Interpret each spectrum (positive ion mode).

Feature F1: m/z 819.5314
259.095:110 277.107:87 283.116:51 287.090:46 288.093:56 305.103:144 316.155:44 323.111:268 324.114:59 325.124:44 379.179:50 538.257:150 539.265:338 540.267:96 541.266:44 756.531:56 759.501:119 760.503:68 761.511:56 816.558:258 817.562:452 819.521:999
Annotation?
Tentative composition C44H76NaO12+. A better scan would help confirm this. Retention time: 12.6 min.

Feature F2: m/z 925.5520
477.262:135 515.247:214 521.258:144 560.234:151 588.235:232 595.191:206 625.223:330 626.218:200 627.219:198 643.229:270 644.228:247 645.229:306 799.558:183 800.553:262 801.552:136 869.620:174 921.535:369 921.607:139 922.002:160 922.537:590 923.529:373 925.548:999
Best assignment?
Tentative composition C55H74N4NaO7+. Another ion of the same compound would help confirm this. (p = 0.66). Retention time: 12.7 min.
Fragment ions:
925.548 precursor
645.229 C35H34N4NaO7+
627.219 C35H32N4NaO6+
626.218 C37H33NNaO7+
625.223 C38H34NaO7+

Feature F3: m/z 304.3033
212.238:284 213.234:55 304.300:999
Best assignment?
Likely Benzododecinium, CCCCCCCCCCCC[N+](C)(C)Cc1ccccc1 or a close isomer (C21H38N, [M]+). Likely class: Benzene and substituted derivatives. A better scan would help confirm this. (p = 0.80). Retention time: 12.8 min.
Fragment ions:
304.300 precursor
212.238 C14H30N+
Chance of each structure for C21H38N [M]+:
0.80 Benzododecinium, CCCCCCCCCCCC[N+](C)(C)Cc1ccccc1
0.20 other

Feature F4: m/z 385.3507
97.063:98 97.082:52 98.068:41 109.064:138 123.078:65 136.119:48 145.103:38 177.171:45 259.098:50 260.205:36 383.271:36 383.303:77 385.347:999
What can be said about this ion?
The ion is C27H45O+. A better scan would help confirm this. Retention time: 13.0 min.

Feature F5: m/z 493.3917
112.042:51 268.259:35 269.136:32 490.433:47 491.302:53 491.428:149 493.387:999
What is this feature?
Tentative composition C28H54NaO5+. A better scan would help confirm this. Retention time: 13.0 min.

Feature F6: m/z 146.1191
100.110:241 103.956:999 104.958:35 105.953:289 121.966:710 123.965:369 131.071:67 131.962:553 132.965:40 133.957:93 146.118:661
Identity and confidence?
Reads as inorganic or metal-containing ion. (p = 0.80). Retention time: 13.3 min.

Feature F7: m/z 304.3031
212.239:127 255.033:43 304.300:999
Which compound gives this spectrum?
The ion is C21H38N+. Likely class: Benzene and substituted derivatives. A better scan would help confirm this. (p = 0.91). Retention time: 13.3 min.
Fragment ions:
304.300 precursor
212.239 C14H30N+

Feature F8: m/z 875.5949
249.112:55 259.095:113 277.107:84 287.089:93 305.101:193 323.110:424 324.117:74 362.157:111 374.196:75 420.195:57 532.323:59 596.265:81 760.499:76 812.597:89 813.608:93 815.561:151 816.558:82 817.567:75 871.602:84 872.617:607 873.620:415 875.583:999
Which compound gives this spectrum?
Tentative composition C48H84NaO12+. Retention time: 13.4 min.

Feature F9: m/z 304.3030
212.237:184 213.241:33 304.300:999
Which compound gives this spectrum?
The ion is C21H38N+. Likely class: Benzene and substituted derivatives. A better scan would help confirm this. (p = 0.91). Retention time: 13.9 min.
Fragment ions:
304.300 precursor
212.237 C14H30N+

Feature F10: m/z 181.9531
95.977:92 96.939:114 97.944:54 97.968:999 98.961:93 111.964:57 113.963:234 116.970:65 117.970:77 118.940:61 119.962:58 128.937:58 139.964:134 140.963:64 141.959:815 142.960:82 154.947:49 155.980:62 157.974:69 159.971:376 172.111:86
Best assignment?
Reads as inorganic or metal-containing ion. (p = 0.80). Retention time: 14.5 min.

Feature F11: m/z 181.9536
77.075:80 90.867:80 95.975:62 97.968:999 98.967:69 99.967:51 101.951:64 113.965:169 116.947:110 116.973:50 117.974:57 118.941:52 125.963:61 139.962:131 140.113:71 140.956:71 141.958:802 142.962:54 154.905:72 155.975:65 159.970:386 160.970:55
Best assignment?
Reads as inorganic or metal-containing ion. (p = 0.80). Retention time: 14.5 min.

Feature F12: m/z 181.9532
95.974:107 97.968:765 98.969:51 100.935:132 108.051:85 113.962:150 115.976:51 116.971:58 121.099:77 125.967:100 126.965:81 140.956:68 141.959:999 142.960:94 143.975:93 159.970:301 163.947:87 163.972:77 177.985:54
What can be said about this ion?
Reads as inorganic or metal-containing ion. (p = 0.80). Retention time: 14.6 min.

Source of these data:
Organism or sample type: Cyanobacteria
MS platform: maXis
Preparation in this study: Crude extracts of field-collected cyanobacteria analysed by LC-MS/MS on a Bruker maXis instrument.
Method: maXis LC-MS/MS
Material: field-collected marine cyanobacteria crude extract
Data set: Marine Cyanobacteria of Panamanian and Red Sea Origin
